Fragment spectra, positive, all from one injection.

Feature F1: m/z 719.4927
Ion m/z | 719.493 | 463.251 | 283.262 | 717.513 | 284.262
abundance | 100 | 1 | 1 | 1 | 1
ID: Best ion formula, uncertain: C36H72NaO12+. A better scan would help confirm this. tR 438 s.
Structure candidates for C36H72O12 [M+Na]+, most likely first: CCCCCCCCCCCCCCCC(=O)OCCOCCOCCOCCOCCOCCOCCOCCOCCOCCO (0.26) | other (0.74)
Fragment ions: m/z 719.493 C36H72NaO12+ precursor | m/z 463.251 C20H40NaO10+ | m/z 283.262 C18H35O2+

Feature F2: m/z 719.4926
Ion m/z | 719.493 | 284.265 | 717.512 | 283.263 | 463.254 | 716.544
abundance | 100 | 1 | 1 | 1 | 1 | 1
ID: Best ion formula, uncertain: C36H72NaO12+. A better scan would help confirm this. tR 439 s.

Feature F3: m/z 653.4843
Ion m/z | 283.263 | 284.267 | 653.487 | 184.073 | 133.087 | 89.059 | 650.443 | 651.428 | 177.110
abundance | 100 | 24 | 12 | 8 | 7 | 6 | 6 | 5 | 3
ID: Best ion formula, uncertain: C34H69O11+. A better scan would help confirm this. tR 441 s.
Structure candidates for C34H68O11 [M+H]+, most likely first: CCCCCCCCCCCCCCCC(=O)OCCOCCOCCOCCOCCOCCOCCOCCOCCO (0.10) | other (0.90)
Fragment ions: m/z 653.487 C34H69O11+ precursor | m/z 283.263 C18H35O2+ | m/z 89.059 C4H9O2+

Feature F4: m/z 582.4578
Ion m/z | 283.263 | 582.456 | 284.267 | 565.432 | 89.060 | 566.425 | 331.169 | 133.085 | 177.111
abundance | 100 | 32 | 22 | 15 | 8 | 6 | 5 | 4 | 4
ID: [M+NH4]+ of C30H60O9; probably CCCCCCCCCCCCCCCC(=O)OCCOCCOCCOCCOCCOCCOCCO or a near isomer. Class: Fatty Acyls. tR 444 s.
Structure candidates for C30H60O9 [M+NH4]+, most likely first: CCCCCCCCCCCCCCCC(=O)OCCOCCOCCOCCOCCOCCOCCO (0.73) | other (0.27)
Fragment ions: m/z 582.456 C30H64NO9+ precursor | m/z 566.425 C29H60NO9+ (loss of CH4) | m/z 283.263 C18H35O2+ | m/z 89.060 C4H9O2+

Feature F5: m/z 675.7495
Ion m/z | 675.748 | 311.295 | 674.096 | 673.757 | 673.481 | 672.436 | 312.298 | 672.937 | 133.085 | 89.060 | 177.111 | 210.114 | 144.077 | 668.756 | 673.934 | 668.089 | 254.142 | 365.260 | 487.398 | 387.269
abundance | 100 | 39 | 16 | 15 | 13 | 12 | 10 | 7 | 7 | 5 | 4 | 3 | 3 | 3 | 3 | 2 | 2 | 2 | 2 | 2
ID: Low-mass fragments fit 144.077 C5H10N3O2+, 133.085 C6H13O3+, 89.060 C4H9O2+. tR 444 s.

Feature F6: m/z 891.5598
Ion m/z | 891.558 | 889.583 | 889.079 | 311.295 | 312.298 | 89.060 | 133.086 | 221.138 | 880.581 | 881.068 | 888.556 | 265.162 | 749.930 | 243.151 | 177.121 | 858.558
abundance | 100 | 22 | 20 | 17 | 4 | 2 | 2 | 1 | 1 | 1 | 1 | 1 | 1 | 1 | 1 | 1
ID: Low-mass fragments fit 133.086 C6H13O3+, 89.060 C4H9O2+. tR 448 s.

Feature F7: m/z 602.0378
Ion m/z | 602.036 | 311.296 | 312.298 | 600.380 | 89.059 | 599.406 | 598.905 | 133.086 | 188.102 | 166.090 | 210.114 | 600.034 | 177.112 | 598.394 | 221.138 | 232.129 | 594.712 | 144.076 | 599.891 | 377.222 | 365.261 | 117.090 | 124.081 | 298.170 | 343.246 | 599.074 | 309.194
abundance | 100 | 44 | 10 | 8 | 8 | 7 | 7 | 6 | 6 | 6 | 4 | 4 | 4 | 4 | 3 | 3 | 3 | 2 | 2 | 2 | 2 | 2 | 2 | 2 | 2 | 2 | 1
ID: Low-mass fragments fit 133.086 C6H13O3+, 89.059 C4H9O2+. tR 448 s.

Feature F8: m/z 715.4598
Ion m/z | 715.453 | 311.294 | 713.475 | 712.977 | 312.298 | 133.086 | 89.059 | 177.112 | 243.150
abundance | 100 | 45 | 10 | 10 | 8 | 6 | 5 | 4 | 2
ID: Low-mass fragments fit 133.086 C6H13O3+, 89.059 C4H9O2+. tR 455 s.
